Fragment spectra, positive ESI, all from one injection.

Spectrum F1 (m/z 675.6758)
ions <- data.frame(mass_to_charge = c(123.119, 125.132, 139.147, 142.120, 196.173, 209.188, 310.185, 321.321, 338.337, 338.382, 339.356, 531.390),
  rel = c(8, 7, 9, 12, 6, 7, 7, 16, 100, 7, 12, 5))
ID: Best ion formula, uncertain: C44H87N2O2+. This ion alone may not settle the call. Much of the strong signal is not assigned to this ion. Eluted at 8.3 min.

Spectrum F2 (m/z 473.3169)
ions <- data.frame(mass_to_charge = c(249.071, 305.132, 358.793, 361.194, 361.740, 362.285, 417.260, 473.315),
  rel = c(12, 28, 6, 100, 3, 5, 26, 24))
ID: Best ion formula, uncertain: C29H46O3P+. Class: Benzene and substituted derivatives. A better scan would help confirm this. (p = 0.71). Eluted at 8.4 min.
Structure candidates for C29H45O3P [M+H]+, most likely first: CC(C)(C)c1ccc(OP(C)(=O)Oc2ccc(C(C)(C)C)cc2C(C)(C)C)c(C(C)(C)C)c1 0.20; bis(2,4-ditert-butylphenyl) methyl phosphite, COP(Oc1ccc(C(C)(C)C)cc1C(C)(C)C)Oc1ccc(C(C)(C)C)cc1C(C)(C)C 0.07; Cc1cc(C(C)(C)C)c(OP(O)Oc2ccc(C(C)(C)C)cc2C(C)(C)C)c(C(C)(C)C)c1 0.03; something else 0.70
Fragment ions: 473.315 C29H46O3P+ (precursor); 361.194 C21H30O3P+

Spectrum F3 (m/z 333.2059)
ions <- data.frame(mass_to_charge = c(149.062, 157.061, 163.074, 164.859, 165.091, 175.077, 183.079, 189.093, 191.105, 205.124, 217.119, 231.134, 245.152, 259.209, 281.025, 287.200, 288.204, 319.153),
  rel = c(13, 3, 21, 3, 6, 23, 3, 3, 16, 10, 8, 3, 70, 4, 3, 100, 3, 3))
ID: C20H29O4+; most likely C20H28O4 as [M+H]+. No structure assigned. A better scan would help confirm this. (p = 0.78). Eluted at 8.4 min.
Structure candidates for C20H28O4 [M+H]+, most likely first: Carnosic acid, CC(C)c1cc2c(c(O)c1O)C1(C(=O)O)CCCC(C)(C)C1CC2 0.27; something else 0.73
Fragment ions: 287.200 C19H27O2+ loss of CH2O2; 245.152 C16H21O2+ loss of C4H8O2; 191.105 C12H15O2+; 165.091 C10H13O2+

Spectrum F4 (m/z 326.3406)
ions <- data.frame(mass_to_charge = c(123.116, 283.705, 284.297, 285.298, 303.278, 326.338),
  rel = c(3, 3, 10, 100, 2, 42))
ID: Composition C21H44NO+; not identified further. A better scan would help confirm this. Much of the strong signal is not assigned to this ion. Eluted at 8.4 min.

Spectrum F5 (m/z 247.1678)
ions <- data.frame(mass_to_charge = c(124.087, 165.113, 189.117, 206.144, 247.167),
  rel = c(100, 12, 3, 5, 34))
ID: Best ion formula, uncertain: C12H19N6+. (p = 0.74). Eluted at 8.5 min.
Fragment ions: 247.167 C12H19N6+ (precursor); 165.113 C8H13N4+ loss of C4H6N2; 124.087 C6H10N3+

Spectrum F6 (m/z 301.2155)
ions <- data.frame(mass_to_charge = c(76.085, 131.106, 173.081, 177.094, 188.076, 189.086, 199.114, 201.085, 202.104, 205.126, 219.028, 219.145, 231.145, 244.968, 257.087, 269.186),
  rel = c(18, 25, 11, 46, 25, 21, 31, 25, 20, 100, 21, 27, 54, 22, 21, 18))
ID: Best ion formula, uncertain: C18H30NaO2+. A better scan would help confirm this. Much of the strong signal is not assigned to this ion. Eluted at 8.8 min.

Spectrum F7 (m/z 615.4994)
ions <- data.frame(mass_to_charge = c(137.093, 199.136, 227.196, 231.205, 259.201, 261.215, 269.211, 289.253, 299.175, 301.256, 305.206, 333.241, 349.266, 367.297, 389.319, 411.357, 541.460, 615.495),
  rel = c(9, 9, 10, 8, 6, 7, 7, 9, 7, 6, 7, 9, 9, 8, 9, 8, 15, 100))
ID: Best ion formula, uncertain: C39H67O5+. A better scan would help confirm this. Eluted at 8.9 min.

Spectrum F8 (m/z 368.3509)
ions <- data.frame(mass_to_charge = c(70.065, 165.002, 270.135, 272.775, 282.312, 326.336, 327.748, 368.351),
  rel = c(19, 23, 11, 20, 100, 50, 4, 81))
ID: Composition C23H46NO2+; not identified further. A better scan would help confirm this. Eluted at 8.9 min.

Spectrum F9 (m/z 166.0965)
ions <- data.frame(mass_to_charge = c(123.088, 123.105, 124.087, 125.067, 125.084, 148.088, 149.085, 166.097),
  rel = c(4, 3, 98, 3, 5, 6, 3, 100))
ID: C8H12N3O+; most likely C8H11N3O as [M+H]+. No structure assigned. (p = 0.87). Eluted at 9.1 min.
Structure candidates for C8H11N3O [M+H]+, most likely first: CC(=O)Nc1ccc(C)c(N)n1 (in silico) 0.08; CC(=O)Nc1cc(C)cc(N)n1 (in silico) 0.04; CC(=O)Nc1nc(N)ccc1C (in silico) 0.03; something else 0.85
Fragment ions: 166.097 C8H12N3O+ (precursor); 148.088 C8H10N3+ loss of H2O; 124.087 C6H10N3+ loss of C2H2O

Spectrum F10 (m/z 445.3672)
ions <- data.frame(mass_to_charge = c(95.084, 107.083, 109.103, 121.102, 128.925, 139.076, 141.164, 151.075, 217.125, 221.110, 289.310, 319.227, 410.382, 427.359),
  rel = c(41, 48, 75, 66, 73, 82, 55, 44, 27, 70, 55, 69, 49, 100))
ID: Best ion formula, uncertain: C29H49O3+. (p = 0.84). Eluted at 9.1 min.
Fragment ions: 427.359 C29H47O2+ loss of H2O; 319.227 C20H31O3+; 151.075 C9H11O2+; 141.164 C10H21+; 139.076 C8H11O2+; 121.102 C9H13+; 95.084 C7H11+

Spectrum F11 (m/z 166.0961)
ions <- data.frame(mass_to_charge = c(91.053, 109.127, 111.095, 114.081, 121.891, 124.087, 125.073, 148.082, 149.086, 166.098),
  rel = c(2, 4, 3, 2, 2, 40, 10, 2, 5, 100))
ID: Tentative formulas, best first: C8H12N3O+ (37% of fragment height). Eluted at 9.5 min.

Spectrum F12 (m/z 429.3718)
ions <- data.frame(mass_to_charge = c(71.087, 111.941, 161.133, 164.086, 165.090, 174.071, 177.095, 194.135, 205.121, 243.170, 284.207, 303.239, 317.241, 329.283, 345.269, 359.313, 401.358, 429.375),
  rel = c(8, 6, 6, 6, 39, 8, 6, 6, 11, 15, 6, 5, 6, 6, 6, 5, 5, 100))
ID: Composition C29H49O2+; not identified further. Eluted at 9.6 min.

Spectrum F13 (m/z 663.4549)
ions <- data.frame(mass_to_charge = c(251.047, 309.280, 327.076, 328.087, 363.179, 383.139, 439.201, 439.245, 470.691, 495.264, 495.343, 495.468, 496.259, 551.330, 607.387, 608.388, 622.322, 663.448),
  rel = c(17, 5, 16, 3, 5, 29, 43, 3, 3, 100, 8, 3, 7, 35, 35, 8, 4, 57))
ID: [M+H]+ of C42H63O4P; best candidate, uncertain: Tris(2,4-di-tert-butylphenyl)phosphate, CC(C)(C)c1ccc(OP(=O)(Oc2ccc(C(C)(C)C)cc2C(C)(C)C)Oc2ccc(C(C)(C)C)cc2C(C)(C)C)c(C(C)(C)C)c1. Class: Organic phosphoric acids and derivatives. (p = 0.65). Eluted at 10.2 min.
Structure candidates for C42H63O4P [M+H]+, most likely first: Tris(2,4-di-tert-butylphenyl)phosphate, CC(C)(C)c1ccc(OP(=O)(Oc2ccc(C(C)(C)C)cc2C(C)(C)C)Oc2ccc(C(C)(C)C)cc2C(C)(C)C)c(C(C)(C)C)c1 0.65; something else 0.35
Fragment ions: 663.448 C42H64O4P+ (precursor); 607.387 C38H56O4P+ loss of C4H8; 551.330 C34H48O4P+; 495.264 C30H40O4P+; 439.201 C26H32O4P+; 383.139 C22H24O4P+; 327.076 C18H16O4P+

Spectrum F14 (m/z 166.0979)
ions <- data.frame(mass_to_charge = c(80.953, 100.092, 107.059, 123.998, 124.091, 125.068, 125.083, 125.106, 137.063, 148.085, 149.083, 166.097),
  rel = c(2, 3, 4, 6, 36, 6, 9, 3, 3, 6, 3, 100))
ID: Best ion formula, uncertain: C8H12N3O+. A better scan would help confirm this. Eluted at 10.2 min.

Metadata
Source: Rosmarinus officinalis
MS platform: Maxis II qTOF
Method: Maxis II qTOF
Material: leaf
Setting: plant zone 4
Study: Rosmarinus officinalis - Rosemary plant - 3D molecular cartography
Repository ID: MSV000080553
